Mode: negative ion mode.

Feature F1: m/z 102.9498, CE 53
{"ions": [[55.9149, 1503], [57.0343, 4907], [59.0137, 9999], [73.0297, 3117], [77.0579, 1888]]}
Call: Unknown. The spectrum may be mixed. It comes off at 14.3 min.

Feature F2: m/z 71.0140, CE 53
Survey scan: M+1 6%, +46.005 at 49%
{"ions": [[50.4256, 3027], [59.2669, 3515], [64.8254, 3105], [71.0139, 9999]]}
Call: Tentative composition C3H3O2-. Possibly formed in the source. It comes off at 14.4 min.

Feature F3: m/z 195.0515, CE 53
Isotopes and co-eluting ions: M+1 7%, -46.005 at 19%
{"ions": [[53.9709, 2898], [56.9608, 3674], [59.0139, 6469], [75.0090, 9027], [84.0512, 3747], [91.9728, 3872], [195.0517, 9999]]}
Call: Composition C6H11O7-; not identified further. This scan alone may not settle the call. Estimated probability 0.90. It comes off at 14.4 min.
Peak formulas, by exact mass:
- m/z 195.0517 C6H11O7- precursor
- m/z 75.0090 C2H3O3- (C4H8O4 lost)
- m/z 59.0139 C2H3O2- (C4H8O5 lost)

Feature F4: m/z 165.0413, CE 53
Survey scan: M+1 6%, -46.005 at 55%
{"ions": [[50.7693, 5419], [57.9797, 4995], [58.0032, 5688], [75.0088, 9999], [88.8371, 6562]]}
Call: Tentative composition C6H5N4O2-. Some main peaks are unassigned, so the spectrum may be mixed. It comes off at 14.5 min.

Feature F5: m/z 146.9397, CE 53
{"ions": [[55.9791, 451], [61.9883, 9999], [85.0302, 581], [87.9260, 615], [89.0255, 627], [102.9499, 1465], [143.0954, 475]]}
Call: Likely inorganic or metal-containing ion. This scan alone may not settle the call. Estimated probability 0.78. The spectrum may be mixed. It comes off at 14.3 min.

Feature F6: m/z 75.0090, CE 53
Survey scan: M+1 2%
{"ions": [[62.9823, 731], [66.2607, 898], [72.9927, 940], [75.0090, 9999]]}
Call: Likely formula C2H4O3 ([M-H]-, ion C2H3O3-). It comes off at 14.5 min.

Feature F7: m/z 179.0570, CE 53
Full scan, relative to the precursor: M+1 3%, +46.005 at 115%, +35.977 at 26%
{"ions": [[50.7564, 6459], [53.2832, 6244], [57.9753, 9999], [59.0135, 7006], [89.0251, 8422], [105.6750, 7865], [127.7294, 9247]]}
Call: Tentative composition C7H7N4O2-. This scan alone may not settle the call. Some main peaks are unassigned, so the spectrum may be mixed. It comes off at 14.6 min.

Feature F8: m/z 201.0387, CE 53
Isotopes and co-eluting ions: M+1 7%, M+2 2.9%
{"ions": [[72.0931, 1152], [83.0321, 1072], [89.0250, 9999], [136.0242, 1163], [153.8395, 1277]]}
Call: Tentative composition C7H6N4NaO2-. This ion alone may not settle the call. Estimated probability 0.72. It comes off at 14.5 min.

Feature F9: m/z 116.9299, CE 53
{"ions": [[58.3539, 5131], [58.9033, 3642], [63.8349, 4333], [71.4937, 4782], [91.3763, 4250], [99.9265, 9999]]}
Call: Likely inorganic or metal-containing ion. This scan alone may not settle the call. Estimated probability 0.75. The spectrum may be mixed. It comes off at 14.4 min.

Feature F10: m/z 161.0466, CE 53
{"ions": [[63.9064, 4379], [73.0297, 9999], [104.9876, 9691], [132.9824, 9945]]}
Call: Tentative composition C7H5N4O-. This ion alone may not settle the call. Some main peaks are unassigned, so the spectrum may be mixed. The spectrum may be mixed. It comes off at 14.4 min.

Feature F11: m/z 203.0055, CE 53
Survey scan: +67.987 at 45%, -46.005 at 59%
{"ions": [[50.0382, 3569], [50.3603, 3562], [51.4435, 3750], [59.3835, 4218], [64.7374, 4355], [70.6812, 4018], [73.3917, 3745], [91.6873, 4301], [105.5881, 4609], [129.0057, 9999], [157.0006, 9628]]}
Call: Tentative composition C4H3N4O6-. Some main peaks are unassigned, so the spectrum may be mixed. It comes off at 14.5 min.

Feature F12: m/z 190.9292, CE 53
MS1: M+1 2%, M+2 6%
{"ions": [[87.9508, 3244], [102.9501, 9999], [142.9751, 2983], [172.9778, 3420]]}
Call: Likely inorganic or metal-containing ion. Estimated probability 0.65. It comes off at 14.4 min.

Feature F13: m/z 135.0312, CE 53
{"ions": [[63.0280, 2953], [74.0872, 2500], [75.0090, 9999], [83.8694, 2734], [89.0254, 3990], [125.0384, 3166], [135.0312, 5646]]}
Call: Losses from the precursor: CH2O2 to 89.0254. The spectrum may be mixed. It comes off at 14.4 min.

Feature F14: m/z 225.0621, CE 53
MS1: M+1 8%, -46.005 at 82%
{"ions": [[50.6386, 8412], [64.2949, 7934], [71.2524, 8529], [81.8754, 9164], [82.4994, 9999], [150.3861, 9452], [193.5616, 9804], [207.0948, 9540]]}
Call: Tentative composition C8H9N4O4-. This ion alone may not settle the call. Some main peaks are unassigned, so the spectrum may be mixed. It comes off at 14.5 min.

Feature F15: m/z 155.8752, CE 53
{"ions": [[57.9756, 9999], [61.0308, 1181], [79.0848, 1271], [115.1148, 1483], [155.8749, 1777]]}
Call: Likely inorganic or metal-containing ion. This scan alone may not settle the call. Estimated probability 0.78. It comes off at 14.3 min.

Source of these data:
Species: Rattus norvegicus
MS platform: Thermo Q Exactive Orbitrap
Health: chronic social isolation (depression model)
Treatment: fluoxetine
Material: serum
Time: 3 weeks treatment
Dose: 15 mg/kg/day
Sample: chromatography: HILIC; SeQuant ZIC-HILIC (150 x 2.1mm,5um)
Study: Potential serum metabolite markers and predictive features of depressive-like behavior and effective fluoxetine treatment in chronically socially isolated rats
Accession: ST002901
